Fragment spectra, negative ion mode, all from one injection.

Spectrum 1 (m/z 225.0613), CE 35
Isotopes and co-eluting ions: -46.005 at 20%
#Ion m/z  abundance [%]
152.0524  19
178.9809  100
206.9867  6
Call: Best ion formula, uncertain: C7H13O8-. A better scan would help confirm this. Much of the strong signal is not assigned to this ion. It comes off at 25.4 min.

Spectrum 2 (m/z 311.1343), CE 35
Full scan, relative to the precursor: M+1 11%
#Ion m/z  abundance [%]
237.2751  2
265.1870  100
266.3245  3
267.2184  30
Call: Best ion formula, uncertain: C12H23O9-. A better scan would help confirm this. Much of the strong signal is not assigned to this ion. It comes off at 26.7 min.

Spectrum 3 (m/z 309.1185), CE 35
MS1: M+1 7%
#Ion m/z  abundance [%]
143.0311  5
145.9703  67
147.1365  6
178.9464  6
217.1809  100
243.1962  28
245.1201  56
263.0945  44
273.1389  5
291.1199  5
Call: Best ion formula, uncertain: C12H21O9-. This ion alone may not settle the call. Much of the strong signal is not assigned to this ion. It comes off at 25.6 min.

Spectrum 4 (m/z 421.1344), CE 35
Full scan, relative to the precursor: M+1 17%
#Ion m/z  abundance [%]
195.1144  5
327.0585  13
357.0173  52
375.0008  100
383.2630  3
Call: Best ion formula, uncertain: C17H25O12-. Much of the strong signal is not assigned to this ion. It comes off at 26.8 min.

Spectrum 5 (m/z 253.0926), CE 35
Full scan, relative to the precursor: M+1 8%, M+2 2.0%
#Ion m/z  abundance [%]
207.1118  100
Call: Best ion formula, uncertain: C9H17O8-. A better scan would help confirm this. Much of the strong signal is not assigned to this ion. It comes off at 25.5 min.

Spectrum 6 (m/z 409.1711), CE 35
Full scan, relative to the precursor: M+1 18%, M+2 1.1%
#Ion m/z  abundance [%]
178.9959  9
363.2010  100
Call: Composition C17H29O11-; not identified further. A better scan would help confirm this. Much of the strong signal is not assigned to this ion. It comes off at 26.8 min.

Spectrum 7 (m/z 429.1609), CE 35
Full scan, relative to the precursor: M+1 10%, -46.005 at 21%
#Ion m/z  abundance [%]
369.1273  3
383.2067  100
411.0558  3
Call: Best ion formula, uncertain: C16H29O13-. A better scan would help confirm this. Much of the strong signal is not assigned to this ion. It comes off at 26.8 min.

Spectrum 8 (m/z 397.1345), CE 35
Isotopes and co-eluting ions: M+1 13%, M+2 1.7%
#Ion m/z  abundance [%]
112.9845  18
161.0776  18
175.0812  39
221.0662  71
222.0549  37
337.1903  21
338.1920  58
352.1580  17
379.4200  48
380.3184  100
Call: Best ion formula, uncertain: C15H25O12-. Much of the strong signal is not assigned to this ion. It comes off at 25.7 min.

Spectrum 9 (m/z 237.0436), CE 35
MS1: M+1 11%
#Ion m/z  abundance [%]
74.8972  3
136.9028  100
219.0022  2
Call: Likely inorganic or metal-containing ion. (p = 0.65). It comes off at 26.6 min.

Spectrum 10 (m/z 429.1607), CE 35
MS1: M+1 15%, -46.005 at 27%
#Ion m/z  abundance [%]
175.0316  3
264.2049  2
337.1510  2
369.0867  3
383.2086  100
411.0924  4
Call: Best ion formula, uncertain: C16H29O13-. A better scan would help confirm this. Much of the strong signal is not assigned to this ion. It comes off at 26.8 min.

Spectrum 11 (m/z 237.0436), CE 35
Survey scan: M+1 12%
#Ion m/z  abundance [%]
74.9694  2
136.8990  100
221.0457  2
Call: Likely inorganic or metal-containing ion. (p = 0.65). It comes off at 26.5 min.

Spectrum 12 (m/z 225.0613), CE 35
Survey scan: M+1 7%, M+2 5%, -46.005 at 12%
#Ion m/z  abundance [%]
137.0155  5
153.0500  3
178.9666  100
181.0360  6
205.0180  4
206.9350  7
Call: Best ion formula, uncertain: C7H13O8-. Much of the strong signal is not assigned to this ion. It comes off at 25.9 min.

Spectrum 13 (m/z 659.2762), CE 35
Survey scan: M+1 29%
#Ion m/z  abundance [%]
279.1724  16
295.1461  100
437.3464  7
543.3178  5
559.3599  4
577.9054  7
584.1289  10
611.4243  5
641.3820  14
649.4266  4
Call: Tentative formulas, best first: C40H39N2O7- (37% of fragment height). It comes off at 26.4 min.

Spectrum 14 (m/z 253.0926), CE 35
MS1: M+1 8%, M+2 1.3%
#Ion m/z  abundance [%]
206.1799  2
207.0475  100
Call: Best ion formula, uncertain: C9H17O8-. A better scan would help confirm this. Much of the strong signal is not assigned to this ion. It comes off at 25.4 min.

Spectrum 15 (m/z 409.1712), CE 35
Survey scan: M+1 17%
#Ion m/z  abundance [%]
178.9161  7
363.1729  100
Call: Best ion formula, uncertain: C17H29O11-. A better scan would help confirm this. Much of the strong signal is not assigned to this ion. It comes off at 25.5 min.

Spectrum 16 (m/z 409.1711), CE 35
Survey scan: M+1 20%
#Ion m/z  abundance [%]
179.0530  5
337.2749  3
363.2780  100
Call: Best ion formula, uncertain: C17H29O11-. A better scan would help confirm this. Much of the strong signal is not assigned to this ion. It comes off at 25.6 min.

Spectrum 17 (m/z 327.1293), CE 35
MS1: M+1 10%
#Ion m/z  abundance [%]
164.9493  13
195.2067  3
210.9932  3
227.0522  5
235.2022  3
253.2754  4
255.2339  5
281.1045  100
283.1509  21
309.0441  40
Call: Best ion formula, uncertain: C12H23O10-. This ion alone may not settle the call. Much of the strong signal is not assigned to this ion. It comes off at 26.5 min.

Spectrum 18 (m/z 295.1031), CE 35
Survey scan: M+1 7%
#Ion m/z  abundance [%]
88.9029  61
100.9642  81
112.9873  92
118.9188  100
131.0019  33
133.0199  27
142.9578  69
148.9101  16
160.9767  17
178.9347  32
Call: Composition C11H19O9-; not identified further. A better scan would help confirm this. Much of the strong signal is not assigned to this ion. It comes off at 26.4 min.

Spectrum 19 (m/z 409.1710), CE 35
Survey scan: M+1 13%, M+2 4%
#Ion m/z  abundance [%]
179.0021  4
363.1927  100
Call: Composition C17H29O11-; not identified further. This ion alone may not settle the call. Much of the strong signal is not assigned to this ion. It comes off at 26.0 min.

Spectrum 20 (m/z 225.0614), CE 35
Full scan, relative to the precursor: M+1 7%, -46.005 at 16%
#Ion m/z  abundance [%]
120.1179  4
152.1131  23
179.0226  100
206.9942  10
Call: Best ion formula, uncertain: C7H13O8-. Much of the strong signal is not assigned to this ion. It comes off at 25.4 min.

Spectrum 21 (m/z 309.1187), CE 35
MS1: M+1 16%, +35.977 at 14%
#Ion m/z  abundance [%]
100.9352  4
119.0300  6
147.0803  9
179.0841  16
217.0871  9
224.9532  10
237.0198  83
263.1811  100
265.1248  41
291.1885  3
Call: Best ion formula, uncertain: C12H21O9-. A better scan would help confirm this. Much of the strong signal is not assigned to this ion. It comes off at 26.4 min.

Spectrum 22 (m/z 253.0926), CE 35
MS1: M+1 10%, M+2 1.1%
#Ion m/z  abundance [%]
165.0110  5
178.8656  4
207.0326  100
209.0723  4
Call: Best ion formula, uncertain: C9H17O8-. Much of the strong signal is not assigned to this ion. It comes off at 26.3 min.

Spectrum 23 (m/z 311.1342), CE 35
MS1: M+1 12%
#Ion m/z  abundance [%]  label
146.1919  7
217.1580  5
218.2001  5
245.1113  3
246.2253  3
249.1308  2
251.1205  2
265.1291  100  C11H21O7-
267.1227  40
268.9724  2
Call: Best ion formula, uncertain: C12H23O9-. (p = 0.68). It comes off at 26.2 min.

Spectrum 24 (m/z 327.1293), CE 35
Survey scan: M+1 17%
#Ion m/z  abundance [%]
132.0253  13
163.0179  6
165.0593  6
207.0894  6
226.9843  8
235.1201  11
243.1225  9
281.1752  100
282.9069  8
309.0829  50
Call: Best ion formula, uncertain: C12H23O10-. This ion alone may not settle the call. Much of the strong signal is not assigned to this ion. It comes off at 26.4 min.

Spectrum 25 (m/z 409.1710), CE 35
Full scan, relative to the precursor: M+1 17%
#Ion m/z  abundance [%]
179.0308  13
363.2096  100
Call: Best ion formula, uncertain: C17H29O11-. A better scan would help confirm this. Much of the strong signal is not assigned to this ion. It comes off at 26.5 min.

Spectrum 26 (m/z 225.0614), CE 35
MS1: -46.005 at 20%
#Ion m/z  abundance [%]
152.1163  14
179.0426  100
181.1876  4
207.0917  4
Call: Best ion formula, uncertain: C7H13O8-. A better scan would help confirm this. Much of the strong signal is not assigned to this ion. It comes off at 25.5 min.

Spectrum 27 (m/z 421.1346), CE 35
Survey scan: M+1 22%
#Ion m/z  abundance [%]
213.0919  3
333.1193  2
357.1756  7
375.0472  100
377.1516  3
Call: Composition C17H25O12-; not identified further. A better scan would help confirm this. Much of the strong signal is not assigned to this ion. It comes off at 26.2 min.

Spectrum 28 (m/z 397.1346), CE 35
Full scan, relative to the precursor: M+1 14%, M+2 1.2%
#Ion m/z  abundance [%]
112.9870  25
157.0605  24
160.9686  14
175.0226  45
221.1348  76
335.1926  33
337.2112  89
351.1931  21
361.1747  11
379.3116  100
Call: Best ion formula, uncertain: C15H25O12-. Much of the strong signal is not assigned to this ion. It comes off at 26.4 min.

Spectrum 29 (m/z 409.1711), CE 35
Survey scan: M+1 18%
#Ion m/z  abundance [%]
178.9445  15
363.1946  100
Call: Best ion formula, uncertain: C17H29O11-. A better scan would help confirm this. Much of the strong signal is not assigned to this ion. It comes off at 26.4 min.

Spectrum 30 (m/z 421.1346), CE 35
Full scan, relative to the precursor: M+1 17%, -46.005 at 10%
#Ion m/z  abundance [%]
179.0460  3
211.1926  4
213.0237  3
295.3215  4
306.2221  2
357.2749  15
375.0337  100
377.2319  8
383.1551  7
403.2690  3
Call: Composition C17H25O12-; not identified further. A better scan would help confirm this. Much of the strong signal is not assigned to this ion. It comes off at 26.2 min.

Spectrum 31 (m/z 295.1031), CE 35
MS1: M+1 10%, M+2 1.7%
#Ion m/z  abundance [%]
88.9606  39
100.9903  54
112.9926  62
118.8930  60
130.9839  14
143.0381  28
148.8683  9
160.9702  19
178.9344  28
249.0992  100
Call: Best ion formula, uncertain: C11H19O9-. Much of the strong signal is not assigned to this ion. It comes off at 25.9 min.

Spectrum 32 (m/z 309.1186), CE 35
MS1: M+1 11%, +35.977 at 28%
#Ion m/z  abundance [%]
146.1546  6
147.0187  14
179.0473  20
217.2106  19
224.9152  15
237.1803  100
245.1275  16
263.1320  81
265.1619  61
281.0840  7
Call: Best ion formula, uncertain: C12H21O9-. A better scan would help confirm this. Much of the strong signal is not assigned to this ion. It comes off at 26.4 min.

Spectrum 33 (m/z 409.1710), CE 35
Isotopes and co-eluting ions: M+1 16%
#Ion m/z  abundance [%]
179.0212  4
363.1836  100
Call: Composition C17H29O11-; not identified further. This ion alone may not settle the call. Much of the strong signal is not assigned to this ion. It comes off at 26.0 min.

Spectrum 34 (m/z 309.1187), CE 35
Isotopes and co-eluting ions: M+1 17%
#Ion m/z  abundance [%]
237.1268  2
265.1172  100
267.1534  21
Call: Composition C12H21O9-; not identified further. A better scan would help confirm this. Much of the strong signal is not assigned to this ion. It comes off at 26.6 min.

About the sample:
Listed for the study as a whole: Petroselinum crispum, blank sample
Acquired on: LTQ-FT (Thermo Fisher Scientific)
This injection: tissue: shoot; organism: Petroselinum crispum; treatment: cultivation shelf grown; cultivar: Paramount
Project: LC-MS analysis of parsley
